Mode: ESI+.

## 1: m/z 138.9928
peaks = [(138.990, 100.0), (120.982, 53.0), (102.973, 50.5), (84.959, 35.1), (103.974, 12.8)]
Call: Reads as calcium adduct ion (CaCH7O5+). RT 121 s.

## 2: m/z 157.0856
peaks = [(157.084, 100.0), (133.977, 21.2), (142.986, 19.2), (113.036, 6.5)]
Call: Ion formula probably C6H14NaO3+. A better scan would help confirm this. RT 122 s.

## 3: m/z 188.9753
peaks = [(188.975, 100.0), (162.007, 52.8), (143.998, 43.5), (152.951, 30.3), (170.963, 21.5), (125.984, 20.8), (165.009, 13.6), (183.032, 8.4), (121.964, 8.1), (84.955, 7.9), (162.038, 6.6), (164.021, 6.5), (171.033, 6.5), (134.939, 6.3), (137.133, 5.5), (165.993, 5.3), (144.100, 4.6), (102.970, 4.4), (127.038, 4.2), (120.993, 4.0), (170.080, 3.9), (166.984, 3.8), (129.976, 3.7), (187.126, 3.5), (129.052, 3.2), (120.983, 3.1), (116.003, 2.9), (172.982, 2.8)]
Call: Likely inorganic or metal-containing ion. RT 127 s.

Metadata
Species: Homo sapiens
Acquired on: maXis
Preparation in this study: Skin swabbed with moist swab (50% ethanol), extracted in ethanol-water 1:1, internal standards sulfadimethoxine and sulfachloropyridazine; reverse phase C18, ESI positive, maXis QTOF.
Sample: clinical group: healthy; material: facial skin swab; extract: ethanol-water 1:1; method: C18 reverse phase, ESI positive, maXis
Dataset: Shiseido skin samples
MassIVE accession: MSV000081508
